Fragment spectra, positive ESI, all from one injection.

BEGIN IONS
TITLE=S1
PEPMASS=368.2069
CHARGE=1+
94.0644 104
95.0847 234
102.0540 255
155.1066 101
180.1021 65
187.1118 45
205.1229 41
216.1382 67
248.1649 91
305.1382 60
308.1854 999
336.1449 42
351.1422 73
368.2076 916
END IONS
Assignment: Ion formula C19H30NO6+; adduct and structure open. Retention time: 5.8 min.

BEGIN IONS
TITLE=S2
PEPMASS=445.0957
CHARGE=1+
83.0495 20 C5H7O+
95.0493 18 C6H7O+
95.0860 15 C7H11+
99.0443 15 C5H7O2+
109.0648 18 C7H9O+
151.0751 15 C9H11O2+
159.0805 16 C11H11O+
161.0955 20
189.0901 15 C10H14NaO2+
213.0909 15 C14H13O2+
215.1065 15 C14H15O2+
293.1160 15
297.0590 72 C11H14NaO8+
301.0527 52
315.0681 17
339.1204 19
339.1583 16
399.1812 25
413.1621 19
427.1317 16
427.1770 22
445.0946 999 C16H22NaO13+ (precursor)
END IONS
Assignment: Ion C16H22NaO13+, likely [M+Na]+ of C16H22O13; structure open. Another ion of the same compound would help confirm this. Estimated probability 0.84. Retention time: 5.8 min.

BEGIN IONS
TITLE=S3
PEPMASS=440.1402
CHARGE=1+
61.0291 105 C2H5O2+
71.0134 74 C3H3O2+
85.0289 46 C4H5O2+
103.0394 999 C4H7O3+
113.0236 626 C5H5O3+
131.0340 370 C5H7O4+
149.0446 41 C5H9O5+
163.0603 340 C6H11O5+
243.0491 132
261.0603 49 C10H13O8+
359.1484 49
362.1278 46
363.1436 41
377.1590 57
405.1516 86
408.1260 55
422.1844 45
423.1632 65
END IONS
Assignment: Ion C16H26NO13+, likely [M+NH4]+ of C16H22O13; structure open. Estimated probability 0.88. Retention time: 5.8 min.

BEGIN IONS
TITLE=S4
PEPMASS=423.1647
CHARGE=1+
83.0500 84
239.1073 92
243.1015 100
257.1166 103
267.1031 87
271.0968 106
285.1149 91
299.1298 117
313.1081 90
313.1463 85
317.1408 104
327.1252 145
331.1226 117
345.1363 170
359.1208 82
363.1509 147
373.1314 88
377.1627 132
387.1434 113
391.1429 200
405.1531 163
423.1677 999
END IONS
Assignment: Ion formula C21H27O9+; adduct and structure open. Retention time: 5.9 min.

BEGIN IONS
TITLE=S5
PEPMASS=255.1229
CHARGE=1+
93.0703 104 C7H9+
107.0494 195 C7H7O+
107.0860 101 C8H11+
121.0650 294 C8H9O+
123.0807 98 C8H11O+
135.0444 107 C8H7O2+
135.0806 383 C9H11O+
149.0598 884 C9H9O2+
149.0962 146 C10H13O+
163.0754 504 C10H11O2+ (C3H8O3 lost)
177.0911 251 C11H13O2+ (C2H6O3 lost)
181.0863 458 C10H13O3+ (C3H6O2 lost)
191.0703 216 C11H11O3+ (C2H8O2 lost)
195.0660 102 C10H11O4+ (C3H8O lost)
195.1018 381 C11H15O3+ (C2H4O2 lost)
195.1175 105
205.0862 188 C12H13O3+ (CH6O2 lost)
209.1169 114 C12H17O3+ (CH2O2 lost)
209.1345 111
223.0963 999 C12H15O4+ (CH4O lost)
227.1072 127
255.1205 252 C13H19O5+ (precursor)
END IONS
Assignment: Ion C13H19O5+, likely [M+H]+ of C13H18O5; structure open. Estimated probability 0.86. Retention time: 5.9 min.

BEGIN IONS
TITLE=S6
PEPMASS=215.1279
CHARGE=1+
67.0549 94 C5H7+
81.0705 78 C6H9+
91.0547 164 C7H7+
93.0704 59 C7H9+
95.0860 52 C7H11+
105.0702 108 C8H9+
107.0858 120 C8H11+
109.1015 240 C8H13+
111.0444 52 C6H7O2+
119.0857 63 C9H11+ (C2H8O4 lost)
123.1171 50 C9H15+ (C2H4O4 lost)
133.1013 999 C10H13+ (CH6O4 lost)
143.0855 87 C11H11+ (H8O4 lost)
151.1119 524 C10H15O+ (CH2O2 + H2O lost)
159.0806 52
161.0961 194 C11H13O+ (3 H2O lost)
169.1016 56
173.0962 56
179.1067 92 C11H15O2+ (2 H2O lost)
187.0754 64
187.1117 87
215.1288 730 C11H19O4+ (precursor)
END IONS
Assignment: Tentatively the lipid FA 11:2;O2 (C11H18O4, [M+H]+). Estimated probability 0.59. Retention time: 5.9 min.

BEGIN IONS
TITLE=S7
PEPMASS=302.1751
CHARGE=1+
56.0503 74 C3H6N+
74.0607 179 C3H8NO+
107.0498 52 C7H7O+
135.0806 999 C9H11O+
256.1391 53
267.1404 112
284.1335 52
302.1749 666 C18H24NO3+ (precursor)
END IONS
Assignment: Likely 4-[2-[4-(3-amino-2-hydroxypropoxy)phenyl]propan-2-yl]phenol, CC(C)(c1ccc(O)cc1)c1ccc(OCC(O)CN)cc1 (C18H23NO3, [M+H]+). Class: Benzene and substituted derivatives. Estimated probability 0.71. Retention time: 5.9 min.
Ranked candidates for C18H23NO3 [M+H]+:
  4-[2-[4-(3-amino-2-hydroxypropoxy)phenyl]propan-2-yl]phenol, CC(C)(c1ccc(O)cc1)c1ccc(OCC(O)CN)cc1 (0.71)
  something else (0.29)

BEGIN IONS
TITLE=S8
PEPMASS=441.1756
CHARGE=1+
59.0499 689 C3H7O+
83.0496 659 C5H7O+
109.0650 694 C7H9O+
151.0756 575 C9H11O2+
161.0958 600 C11H13O+
201.0912 631 C13H13O2+
215.0704 603 C13H11O3+
215.1075 760 C14H15O2+
229.0862 739 C14H13O3+
243.1016 631 C15H15O3+
257.1175 663 C16H17O3+
285.1121 881
303.1237 650 C17H19O5+
317.1385 714 C18H21O5+
331.1166 778
345.1330 999
349.1322 607
363.1454 733 C19H23O7+ (C2H6O3 lost)
377.1612 709 C20H25O7+ (CH2O2 + H2O lost)
391.1414 969
409.1526 613
423.1721 683
END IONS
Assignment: Ion C21H29O10+, likely [M+H]+ of C21H28O10; structure open. Estimated probability 0.84. Retention time: 6.0 min.

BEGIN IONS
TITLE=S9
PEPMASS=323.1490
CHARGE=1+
145.1011 199 C11H13+
157.1010 239 C12H13+
159.0807 201 C11H11O+
161.0963 222 C11H13O+
173.0961 242 C12H13O+
175.0753 231 C11H11O2+
175.1120 220 C12H15O+
185.0960 200 C13H13O+
189.0911 283 C12H13O2+
203.0696 246
203.1064 340 C13H15O2+
217.0860 319 C13H13O3+
217.1219 351
231.1009 287
245.0800 222
245.1170 350 C15H17O3+ (C2H6O3 lost)
259.1328 241 C16H19O3+ (CH2O2 + H2O lost)
263.0891 216
263.1269 287
277.1434 273 C16H21O4+ (CH2O2 lost)
305.1387 371 C17H21O5+ (H2O lost)
323.1486 999 C17H23O6+ (precursor)
END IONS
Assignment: Ion C17H23O6+, likely [M+H]+ of C17H22O6; structure open. Estimated probability 0.86. Retention time: 6.0 min.

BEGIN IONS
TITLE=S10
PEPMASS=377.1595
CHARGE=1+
185.0961 97 C13H13O+
211.1117 117 C15H15O+
215.1068 117 C14H15O2+
225.1273 112 C16H17O+
227.1067 101 C15H15O2+
229.1226 135 C15H17O2+
239.1071 104 C16H15O2+
243.1006 104
243.1375 108
257.1165 149
271.0993 122
271.1334 198 C17H19O3+
285.1489 98 C18H21O3+ (C2H4O4 lost)
299.1281 162 C18H19O4+ (C2H6O3 lost)
313.1437 143 C19H21O4+ (CH2O2 + H2O lost)
317.1078 122
317.1369 139
331.1545 189 C19H23O5+ (CH2O2 lost)
341.1375 112
345.1359 118
359.1495 242 C20H23O6+ (H2O lost)
377.1591 999 C20H25O7+ (precursor)
END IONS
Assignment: Ion C20H25O7+, likely [M+H]+ of C20H24O7; structure open. Estimated probability 0.75. Retention time: 6.0 min.

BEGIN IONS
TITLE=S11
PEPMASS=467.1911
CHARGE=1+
95.0496 671 C6H7O+
107.0858 685 C8H11+
109.0651 664 C7H9O+
113.0600 642 C6H9O2+
121.0650 697 C8H9O+
123.0808 631 C8H11O+
213.0905 612
215.1074 701 C14H15O2+
243.1009 623
257.1180 675 C16H17O3+
285.1120 680 C17H17O4+
297.1133 740
301.1066 662
311.1276 755
343.1537 656
353.1367 788
361.1288 736 C19H21O7+
371.1488 703
389.1240 736 C20H21O8+ (C3H10O2 lost)
389.1625 729
435.1744 633
449.1449 999
END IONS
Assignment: Best ion formula, uncertain: C23H31O10+. Estimated probability 0.75. Retention time: 6.0 min.

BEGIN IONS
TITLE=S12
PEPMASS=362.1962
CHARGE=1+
81.0703 118 C6H9+
91.0547 484 C7H7+
93.0704 117 C7H9+
117.0701 133 C9H9+
120.0577 575 C8H8O+•
129.0701 166 C10H9+
131.0856 285 C10H11+
133.1013 116 C10H13+
135.0807 159 C9H11O+
158.0963 140 C11H12N+
159.0804 182 C11H11O+
163.0755 159 C10H11O2+
223.1485 176 C17H19+
228.0653 164
251.1425 140
268.1693 280
269.1537 138 C18H21O2+ (C2H7NO3 lost)
280.1910 372 C16H26NO3+ (C4H2O2 lost)
286.1797 121
302.1400 142 C17H20NO4+ (C3H8O lost)
344.1885 599
362.1968 999 C20H28NO5+ (precursor)
END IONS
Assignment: Ion C20H28NO5+, likely [M+H]+ of C20H27NO5; structure open. Estimated probability 0.81. Retention time: 6.0 min.

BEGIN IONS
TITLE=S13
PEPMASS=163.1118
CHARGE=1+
79.0548 223 C6H7+ (C5H8O lost)
81.0704 81 C6H9+ (C5H6O lost)
91.0547 222 C7H7+ (C4H8O lost)
93.0704 260 C7H9+ (C4H6O lost)
105.0339 97 C7H5O+ (C4H10 lost)
105.0702 265 C8H9+ (C3H6O lost)
107.0495 170 C7H7O+ (C4H8 lost)
107.0859 357 C8H11+ (C3H4O lost)
117.0338 153
117.0701 229 C9H9+ (C2H6O lost)
119.0857 456 C9H11+ (C2H4O lost)
121.0650 161 C8H9O+ (C3H6 lost)
121.1014 501 C9H13+ (C2H2O lost)
135.0442 622
135.0805 412 C9H11O+ (C2H4 lost)
135.1168 206 C10H15+ (CO lost)
139.9822 93
140.0298 608
145.0285 297
145.0649 98
145.1012 415 C11H13+ (H2O lost)
163.1116 999 C11H15O+ (precursor)
END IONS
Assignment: Ion formula C11H15O+; adduct and structure open. Estimated probability 0.99. Retention time: 6.0 min.

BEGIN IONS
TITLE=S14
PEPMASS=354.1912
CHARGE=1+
88.0398 999 C3H6NO2+
95.0859 104 C7H11+
133.1016 51 C10H13+
147.0805 60 C10H11O+
175.1118 285 C12H15O+
179.1068 71 C11H15O2+
202.1219 68
203.1068 391 C13H15O2+
207.1381 113 C13H19O2+
234.1115 65
235.1331 157 C14H19O3+
262.1073 289
276.1257 71
294.1343 147 C15H20NO5+ (C3H8O lost)
294.1700 101 C16H24NO4+ (C2H4O2 lost)
304.1201 71
308.1527 58
319.1548 68 C18H23O5+ (H2O + NH3 lost)
322.1288 161
336.1456 82
337.1668 61
354.1913 405 C18H28NO6+ (precursor)
END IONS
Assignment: Ion C18H28NO6+, likely [M+H]+ of C18H27NO6; structure open. Class: Carboxylic acids and derivatives. Estimated probability 0.89. Retention time: 6.0 min.

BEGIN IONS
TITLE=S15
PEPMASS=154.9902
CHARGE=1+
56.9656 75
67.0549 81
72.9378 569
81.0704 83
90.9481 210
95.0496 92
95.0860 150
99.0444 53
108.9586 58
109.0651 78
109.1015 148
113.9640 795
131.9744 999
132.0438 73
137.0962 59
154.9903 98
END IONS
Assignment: Reads as inorganic or metal-containing ion. Estimated probability 0.80. Retention time: 6.0 min.

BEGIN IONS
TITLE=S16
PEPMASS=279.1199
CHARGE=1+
119.0857 44 C9H11+
131.0856 43 C10H11+
145.1012 62 C11H13+
159.0805 72 C11H11O+
159.1168 47 C12H15+
173.0963 89 C12H13O+
175.1121 39 C12H15O+
177.0907 58 C11H13O2+
187.0759 37 C12H11O2+ (CH9NaO3 lost)
187.1120 37 C13H15O+ (H5NaO4 lost)
191.1068 63 C12H15O2+ (CH5NaO3 lost)
201.0911 65 C13H13O2+ (H7NaO3 lost)
205.0837 45 C10H14NaO3+ (C3H6O2 lost)
205.1215 50
219.0653 43
219.1010 112
219.1371 101
233.1161 76 C12H18NaO3+ (CH2O2 lost)
247.0961 42
261.1107 45 C13H18NaO4+ (H2O lost)
261.1497 45
279.1200 999 C13H20NaO5+ (precursor)
END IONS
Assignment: Best ion formula, uncertain: C13H20NaO5+. Another ion of the same compound would help confirm this. Estimated probability 0.75. Retention time: 6.1 min.

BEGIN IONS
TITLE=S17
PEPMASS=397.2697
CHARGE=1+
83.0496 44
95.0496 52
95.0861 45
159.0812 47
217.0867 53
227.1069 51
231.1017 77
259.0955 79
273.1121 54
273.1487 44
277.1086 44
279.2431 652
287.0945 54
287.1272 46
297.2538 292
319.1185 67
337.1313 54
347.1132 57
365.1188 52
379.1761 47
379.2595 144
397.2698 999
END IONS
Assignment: Mass differences fit H2O to 379.2595. Ranked ion formulas (unconfirmed): C21H37N2O5+, score 0.91. If right, neutral C21H36N2O5, [M+H]+. If C21H37N2O5+: fragments: 379.2595 C21H35N2O4+, 297.2538 C17H33N2O2+, 279.2431 C17H31N2O+, 217.0867 C13H13O3+, 159.0812 C11H11O+, 95.0861 C7H11+, 95.0496 C6H7O+, 83.0496 C5H7O+. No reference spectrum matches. Retention time: 6.1 min.

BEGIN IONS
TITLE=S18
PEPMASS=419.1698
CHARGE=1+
71.0862 138 C5H11+
85.1017 96 C6H13+
95.0496 74 C6H7O+
109.0651 68 C7H9O+
149.0235 115 C8H5O3+
211.1115 66 C15H15O+
225.1284 79 C16H17O+
227.1067 68 C15H15O2+
253.1231 86 C17H17O2+
267.1379 95 C18H19O2+
295.1329 94 C19H19O3+
299.1274 105
313.1433 102
323.1266 72
327.1588 68
341.1389 142 C20H21O5+ (C2H6O3 lost)
355.1537 103
359.1502 116 C20H23O6+ (C2H4O2 lost)
373.1675 115
387.1520 86
401.1579 141
419.1688 999 C22H27O8+ (precursor)
END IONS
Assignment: Ion C22H27O8+, likely [M+H]+ of C22H26O8; structure open. Estimated probability 0.79. Retention time: 6.2 min.

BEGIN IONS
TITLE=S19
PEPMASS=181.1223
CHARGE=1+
57.0342 878 C3H5O+
75.0447 65 C3H7O2+
79.0547 298 C6H7+
81.0704 110 C6H9+
93.0703 273 C7H9+ (C4H8O2 lost)
97.0652 74 C6H9O+ (C5H8O lost)
105.0702 151 C8H9+ (C3H8O2 lost)
107.0858 430 C8H11+ (C3H6O2 lost)
109.0650 308 C7H9O+ (C4H8O lost)
117.0701 60 C9H9+ (C2H8O2 lost)
119.0857 136 C9H11+ (C2H6O2 lost)
121.0650 210 C8H9O+ (C3H8O lost)
121.1013 655 C9H13+ (C2H4O2 lost)
123.0806 99 C8H11O+ (C3H6O lost)
125.0962 59 C8H13O+ (C3H4O lost)
135.0805 92 C9H11O+ (C2H6O lost)
135.1168 398 C10H15+ (CH2O2 lost)
139.0754 66 C8H11O2+ (C3H6 lost)
145.1012 330 C11H13+ (2 H2O lost)
153.0909 57 C9H13O2+ (C2H4 lost)
163.1117 999 C11H15O+ (H2O lost)
181.1222 380 C11H17O2+ (precursor)
END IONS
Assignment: Likely Dihydroactinidiolide, CC1(C)CCCC2(C)OC(=O)C=C12 (C11H16O2, [M+H]+). Class: Benzofurans. Estimated probability 0.79. Retention time: 6.2 min.
Ranked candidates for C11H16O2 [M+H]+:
  Dihydroactinidiolide, CC1(C)CCCC2(C)OC(=O)C=C12 (0.79)
  something else (0.21)

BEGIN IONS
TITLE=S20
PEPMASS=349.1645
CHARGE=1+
171.1168 208 C13H15+
173.0962 203 C12H13O+
185.0960 215 C13H13O+
201.0909 269 C13H13O2+
215.1063 309 C14H15O2+
225.1276 200 C16H17O+
229.0860 268 C14H13O3+
229.1219 332
243.1010 298
243.1381 259 C16H19O2+
257.1172 206 C16H17O3+ (C3H8O3 lost)
257.1533 215
271.0967 225 C16H15O4+ (C3H10O2 lost)
271.1328 290 C17H19O3+ (C2H6O3 lost)
285.1483 335
289.1069 310 C16H17O5+ (C3H8O lost)
289.1436 320 C17H21O4+ (C2H4O2 lost)
303.1232 231 C17H19O5+ (C2H6O lost)
303.1589 382
317.1019 211
331.1542 429 C19H23O5+ (H2O lost)
349.1650 999 C19H25O6+ (precursor)
END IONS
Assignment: Ion C19H25O6+, likely [M+H]+ of C19H24O6; structure open. Estimated probability 0.85. Retention time: 6.2 min.

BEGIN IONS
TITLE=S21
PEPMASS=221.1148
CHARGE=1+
105.0703 81 C8H9+
107.0858 41 C8H11+
119.0857 93 C9H11+
133.0650 81 C9H9O+ (C2H9NaO2 lost)
133.1013 135 C10H13+ (CH5NaO3 lost)
147.0804 101 C10H11O+ (CH7NaO2 lost)
147.1168 82 C11H15+ (H3NaO3 lost)
151.0752 42 C9H11O2+ (C2H7NaO lost)
157.1013 43
161.0597 116
161.0961 213 C11H13O+ (H5NaO2 lost)
161.1326 45
163.0754 46
175.0755 63
175.1118 139
179.1067 65 C11H15O2+ (H3NaO lost)
189.0905 47
193.0864 45
193.1215 49
203.0700 40
203.1067 88
221.1151 999 C11H18NaO3+ (precursor)
END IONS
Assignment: Ion C11H18NaO3+, likely [M+Na]+ of C11H18O3; structure open. Estimated probability 0.82. Retention time: 6.2 min.

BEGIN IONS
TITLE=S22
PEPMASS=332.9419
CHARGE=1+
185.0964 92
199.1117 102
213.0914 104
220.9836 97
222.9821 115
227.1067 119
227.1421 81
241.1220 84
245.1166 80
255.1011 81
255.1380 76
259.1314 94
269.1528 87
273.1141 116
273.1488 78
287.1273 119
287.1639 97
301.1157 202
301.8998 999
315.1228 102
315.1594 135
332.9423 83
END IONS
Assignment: Mass differences fit CH5N to 301.8998. No formula scored well. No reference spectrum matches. Retention time: 6.2 min.

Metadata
Source given for the study: dissolved organic matter
Mass spectrometer: Q Exactive Plus
Preparation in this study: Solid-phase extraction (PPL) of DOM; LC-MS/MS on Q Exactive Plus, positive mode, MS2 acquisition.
Material: dissolved organic matter, PPL extract
Project: NIOZ data for DOM interlaboratory study
